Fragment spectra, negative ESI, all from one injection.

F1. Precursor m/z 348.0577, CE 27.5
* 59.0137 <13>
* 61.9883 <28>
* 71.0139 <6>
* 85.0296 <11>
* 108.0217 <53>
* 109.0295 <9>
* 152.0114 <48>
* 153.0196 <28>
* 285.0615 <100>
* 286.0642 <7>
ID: Candidate ion formulas, none certain: C12H14NO11- (score 0.90, explains 83%). If C12H14NO11-: fragment formulas: 153.0196 C7H5O4-, 109.0295 C6H5O2-, 85.0296 C4H5O2-, 71.0139 C3H3O2-, 59.0137 C2H3O2-.

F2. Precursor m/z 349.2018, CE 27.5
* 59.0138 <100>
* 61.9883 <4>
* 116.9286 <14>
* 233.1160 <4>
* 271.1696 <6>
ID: By mass alone: 59.0138 C2H3O2-. Candidate ion formulas, none certain: C20H29O5- (score 0.80, explains 47%). Top candidate: [M-H]- of C20H30O5.

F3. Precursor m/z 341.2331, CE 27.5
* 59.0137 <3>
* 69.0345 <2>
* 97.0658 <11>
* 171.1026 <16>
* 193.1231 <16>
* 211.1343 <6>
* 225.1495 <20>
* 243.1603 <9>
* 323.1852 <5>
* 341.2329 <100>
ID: A weak lead: FA 18:2;O3 methyl ester, C19H34O5, [M-H]-. Confidence 0.57.
Annotated peaks: 59.0137 C2H3O2- | 69.0345 C4H5O- | 97.0658 C6H9O- | 171.1026 C9H15O3- | 193.1231 C12H17O2- | 211.1343 C12H19O3- | 225.1495 C13H21O3- | 243.1603 C13H23O4- (loss of C6H10O) | 341.2329 C19H33O5- precursor

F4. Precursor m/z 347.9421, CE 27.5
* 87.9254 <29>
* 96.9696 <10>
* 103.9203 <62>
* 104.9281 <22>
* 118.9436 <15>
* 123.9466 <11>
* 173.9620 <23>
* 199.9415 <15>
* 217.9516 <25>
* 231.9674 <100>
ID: Likely inorganic or metal-containing ion. Confidence 0.65.

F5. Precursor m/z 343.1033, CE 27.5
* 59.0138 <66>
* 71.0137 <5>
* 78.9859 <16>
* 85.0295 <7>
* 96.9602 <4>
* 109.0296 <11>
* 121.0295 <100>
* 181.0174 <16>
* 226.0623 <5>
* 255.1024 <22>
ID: Likely formula C15H20O9 ([M-H]-, ion C15H19O9-). Confidence 0.88.
Annotated peaks: 59.0138 C2H3O2- | 71.0137 C3H3O2- | 85.0295 C4H5O2- | 109.0296 C6H5O2- | 121.0295 C7H5O2-

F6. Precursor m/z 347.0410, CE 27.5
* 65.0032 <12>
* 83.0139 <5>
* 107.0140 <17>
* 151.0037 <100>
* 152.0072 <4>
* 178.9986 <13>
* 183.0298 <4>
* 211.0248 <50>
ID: [M-H]- of C16H12O9; best candidate, uncertain: COC(=O)C(=O)c1c(O)cc(O)cc1OC(=O)c1ccc(O)c(O)c1. Confidence 0.67.
Annotated peaks: 65.0032 C4HO- | 83.0139 C4H3O2- | 211.0248 C9H7O6-
Chance of each structure for C16H12O9 [M-H]-: COC(=O)C(=O)c1c(O)cc(O)cc1OC(=O)c1ccc(O)c(O)c1, p=67% | none of these, p=33%

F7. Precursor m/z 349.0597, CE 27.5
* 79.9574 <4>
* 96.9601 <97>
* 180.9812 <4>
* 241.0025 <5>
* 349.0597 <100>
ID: [M-H]- of C13H18O9S; a weak lead is O=S(=O)(O)OC1C(CO)OC(OCc2ccccc2)C(O)C1O or something close to it. Confidence 0.51.
Annotated peaks: 96.9601 HO4S- | 241.0025 C6H9O8S- | 349.0597 C13H17O9S- precursor
Chance of each structure for C13H18O9S [M-H]-: O=S(=O)(O)OC1C(CO)OC(OCc2ccccc2)C(O)C1O, p=10% | O=S(=O)(O)OCC1OC(OCc2ccccc2)C(O)C(O)C1O, p=6% | none of these, p=84%

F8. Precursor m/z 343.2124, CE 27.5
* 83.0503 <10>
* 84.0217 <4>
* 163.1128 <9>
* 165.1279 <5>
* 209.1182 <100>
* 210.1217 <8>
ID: [M-H]- of C18H32O6; a weak lead is delta14-10-PhytoF, CCC(O)C=CC1OC(C(O)CCCCCCCC(=O)O)CC1O or something close to it. Confidence 0.61.
Annotated peaks: 83.0503 C5H7O- | 163.1128 C11H15O- | 209.1182 C12H17O3-
Chance of each structure for C18H32O6 [M-H]-: delta14-10-PhytoF, CCC(O)C=CC1OC(C(O)CCCCCCCC(=O)O)CC1O, p=36% | FA 18:2+4O, CCC(O)C1CC(O)C(C=CC(O)CCCCCCCC(=O)O)O1, p=6% | delta10-13-PhytoF, CCC1OC(C(O)C=CC(O)CCCCCCCC(=O)O)CC1O, p=5% | delta14-9-PhytoF, CCC(O)C=CC(O)C1CC(O)C(CCCCCCCC(=O)O)O1, p=4% | none of these, p=49%

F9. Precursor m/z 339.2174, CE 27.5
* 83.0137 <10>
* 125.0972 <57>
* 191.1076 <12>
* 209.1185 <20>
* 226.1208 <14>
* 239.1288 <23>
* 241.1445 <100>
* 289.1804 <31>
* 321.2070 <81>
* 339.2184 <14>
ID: A weak lead: FA 18:3;O3 methyl ester, C19H32O5, [M-H]-. Confidence 0.71.
Annotated peaks: 83.0137 C4H3O2- | 125.0972 C8H13O- | 191.1076 C12H15O2- | 209.1185 C12H17O3- | 226.1208 C12H18O4-• | 239.1288 C13H19O4- | 241.1445 C13H21O4- (loss of C6H10O) | 321.2070 C19H29O4- (loss of H2O) | 339.2184 C19H31O5- precursor

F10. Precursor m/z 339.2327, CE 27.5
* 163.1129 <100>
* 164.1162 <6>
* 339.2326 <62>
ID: Likely 2,2`-Methylenebis(6-tert-butyl-p-cresol), Cc1cc(Cc2cc(C)cc(C(C)(C)C)c2O)c(O)c(C(C)(C)C)c1 (C23H32O2, [M-H]-). Confidence 0.88.
Annotated peaks: 163.1129 C11H15O- | 339.2326 C23H31O2- precursor
Chance of each structure for C23H32O2 [M-H]-: 2,2`-Methylenebis(6-tert-butyl-p-cresol), Cc1cc(Cc2cc(C)cc(C(C)(C)C)c2O)c(O)c(C(C)(C)C)c1, p=88% | none of these, p=12%

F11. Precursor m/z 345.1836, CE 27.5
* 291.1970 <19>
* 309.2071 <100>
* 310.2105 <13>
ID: Likely formula C18H30O4 ([M+Cl]-, ion C18H30ClO4-). Confidence 0.73.
Annotated peaks: 291.1970 C18H27O3- (loss of H3ClO) | 309.2071 C18H29O4- (loss of HCl)
Chance of each structure for C18H30O4 [M+Cl]-: CCC1OC2C(O)CC1C2C=CCCCCCCCC(=O)O, p=6% | none of these, p=94%

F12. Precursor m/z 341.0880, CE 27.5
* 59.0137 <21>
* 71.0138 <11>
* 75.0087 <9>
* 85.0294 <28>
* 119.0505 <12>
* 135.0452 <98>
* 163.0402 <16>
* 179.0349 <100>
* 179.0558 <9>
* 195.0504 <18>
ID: Likely Caffeic acid 3-glucoside, O=C(O)C=Cc1ccc(O)c(OC2OC(CO)C(O)C(O)C2O)c1 or a close isomer (C15H18O9, [M-H]-). Class: Organooxygen compounds. Confidence 0.82.
Annotated peaks: 59.0137 C2H3O2- | 71.0138 C3H3O2- | 75.0087 C2H3O3- | 85.0294 C4H5O2- | 119.0505 C8H7O- | 135.0452 C8H7O2- | 163.0402 C9H7O3- | 179.0349 C9H7O4- | 179.0558 C6H11O6-
Chance of each structure for C15H18O9 [M-H]-: Glucocaffeic acid, O=C(O)C=Cc1ccc(OC2OC(CO)C(O)C(O)C2O)c(O)c1, p=10% | Caffeic acid hexoside, O=C(C=Cc1ccc(O)c(O)c1)OC1OC(CO)C(O)C(O)C1O, p=10% | Caffeic acid 3-glucoside, O=C(O)C=Cc1ccc(O)c(OC2OC(CO)C(O)C(O)C2O)c1, p=6% | none of these, p=74%

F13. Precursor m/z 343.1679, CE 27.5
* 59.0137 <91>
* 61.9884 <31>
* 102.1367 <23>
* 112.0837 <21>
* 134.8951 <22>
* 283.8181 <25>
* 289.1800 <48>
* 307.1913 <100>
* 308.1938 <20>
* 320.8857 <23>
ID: Best ion formula, uncertain: C18H28ClO4-.

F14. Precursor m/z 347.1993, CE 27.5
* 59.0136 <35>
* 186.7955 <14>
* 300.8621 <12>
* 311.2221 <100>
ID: Composition C18H32ClO4-; not identified further.

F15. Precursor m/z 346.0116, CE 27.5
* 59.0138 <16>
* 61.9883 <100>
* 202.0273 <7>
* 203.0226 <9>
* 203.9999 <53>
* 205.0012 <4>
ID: By mass alone: 59.0138 C2H3O2-.

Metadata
Species named by the depositors: Begonia cucullata
Instrument: Q Exactive
Data set: Reference metabolome of Begonia cucullata, several tissues, redundant spectra removed
